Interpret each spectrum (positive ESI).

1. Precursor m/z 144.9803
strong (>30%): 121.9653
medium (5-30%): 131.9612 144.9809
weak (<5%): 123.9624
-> Likely inorganic or metal-containing ion. Elutes at 9.6 min.

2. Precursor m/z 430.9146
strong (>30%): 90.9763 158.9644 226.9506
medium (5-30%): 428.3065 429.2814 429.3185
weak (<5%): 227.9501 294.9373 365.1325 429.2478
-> Likely inorganic or metal-containing ion. Elutes at 9.7 min.

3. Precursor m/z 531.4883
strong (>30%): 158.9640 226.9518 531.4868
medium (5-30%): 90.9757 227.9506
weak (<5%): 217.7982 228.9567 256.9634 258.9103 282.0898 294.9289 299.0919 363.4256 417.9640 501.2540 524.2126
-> Tentative composition C32H64N2NaO2+. This ion alone may not settle the call. Some main peaks are unassigned, so the spectrum may be mixed. Elutes at 9.7 min.

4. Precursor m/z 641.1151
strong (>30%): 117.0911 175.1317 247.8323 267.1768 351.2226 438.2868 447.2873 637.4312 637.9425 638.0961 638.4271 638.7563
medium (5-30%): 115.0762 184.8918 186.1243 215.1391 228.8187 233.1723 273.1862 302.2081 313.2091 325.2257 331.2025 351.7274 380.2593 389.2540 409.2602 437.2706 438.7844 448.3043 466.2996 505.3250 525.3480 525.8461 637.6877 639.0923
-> Tentative composition C30H25O16+. A better scan would help confirm this. Some main peaks are unassigned, so the spectrum may be mixed. Elutes at 9.8 min.

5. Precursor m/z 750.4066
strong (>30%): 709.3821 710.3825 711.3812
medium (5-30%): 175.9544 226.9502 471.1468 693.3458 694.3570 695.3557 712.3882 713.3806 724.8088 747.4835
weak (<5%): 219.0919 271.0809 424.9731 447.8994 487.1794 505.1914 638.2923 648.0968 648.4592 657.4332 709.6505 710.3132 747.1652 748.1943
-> Ranked ion formulas (unconfirmed): C39H60NO13+ 0.28. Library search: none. Elutes at 9.8 min.

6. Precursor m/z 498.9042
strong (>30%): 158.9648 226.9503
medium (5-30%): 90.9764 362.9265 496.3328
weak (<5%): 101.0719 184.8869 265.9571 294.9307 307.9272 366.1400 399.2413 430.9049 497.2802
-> Likely inorganic or metal-containing ion. Elutes at 9.8 min.

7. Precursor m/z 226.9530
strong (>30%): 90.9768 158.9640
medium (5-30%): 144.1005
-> Likely salt cluster ion: C3HO4F3Na3+. Elutes at 9.8 min.

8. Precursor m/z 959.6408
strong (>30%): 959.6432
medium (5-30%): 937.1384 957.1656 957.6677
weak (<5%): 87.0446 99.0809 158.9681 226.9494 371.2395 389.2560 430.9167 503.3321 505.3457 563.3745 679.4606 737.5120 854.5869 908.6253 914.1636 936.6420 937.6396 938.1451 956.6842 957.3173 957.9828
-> Small ions: 99.0809 C6H11O+, 87.0446 C4H7O2+. No formula scored well. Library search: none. Elutes at 9.8 min.

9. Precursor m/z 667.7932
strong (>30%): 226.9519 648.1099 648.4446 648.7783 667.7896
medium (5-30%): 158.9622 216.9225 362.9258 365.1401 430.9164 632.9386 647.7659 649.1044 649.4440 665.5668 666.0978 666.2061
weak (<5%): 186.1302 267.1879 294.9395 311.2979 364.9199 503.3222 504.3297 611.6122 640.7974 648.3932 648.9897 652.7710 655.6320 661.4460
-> Likely inorganic or metal-containing ion. A better scan would help confirm this. Elutes at 9.9 min.

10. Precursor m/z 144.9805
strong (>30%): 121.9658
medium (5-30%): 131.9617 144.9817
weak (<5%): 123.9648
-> Likely inorganic or metal-containing ion. Elutes at 9.9 min.

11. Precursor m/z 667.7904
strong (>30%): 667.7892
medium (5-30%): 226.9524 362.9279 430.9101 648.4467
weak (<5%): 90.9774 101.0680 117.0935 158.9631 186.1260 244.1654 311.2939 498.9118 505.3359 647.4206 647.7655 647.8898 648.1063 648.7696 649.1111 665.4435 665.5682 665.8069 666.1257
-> Likely inorganic or metal-containing ion. Elutes at 9.9 min.

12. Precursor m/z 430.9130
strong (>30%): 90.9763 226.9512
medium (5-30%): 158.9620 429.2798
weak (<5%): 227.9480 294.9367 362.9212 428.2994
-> Likely inorganic or metal-containing ion. Elutes at 9.9 min.

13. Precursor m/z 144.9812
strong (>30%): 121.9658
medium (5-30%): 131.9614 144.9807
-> Likely inorganic or metal-containing ion. Elutes at 9.9 min.

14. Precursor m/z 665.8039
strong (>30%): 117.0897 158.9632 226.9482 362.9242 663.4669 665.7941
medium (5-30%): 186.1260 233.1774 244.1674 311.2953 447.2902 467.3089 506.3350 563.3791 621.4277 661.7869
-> Likely inorganic or metal-containing ion. A better scan would help confirm this. Elutes at 9.9 min.

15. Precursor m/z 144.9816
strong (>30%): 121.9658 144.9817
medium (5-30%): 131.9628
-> Likely inorganic or metal-containing ion. Elutes at 9.9 min.

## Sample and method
Source: Homo sapiens
Mass spectrometer: maXis
Study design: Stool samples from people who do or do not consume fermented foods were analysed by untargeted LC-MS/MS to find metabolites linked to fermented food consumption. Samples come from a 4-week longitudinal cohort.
Material: feces
Title: Danone fermentation study
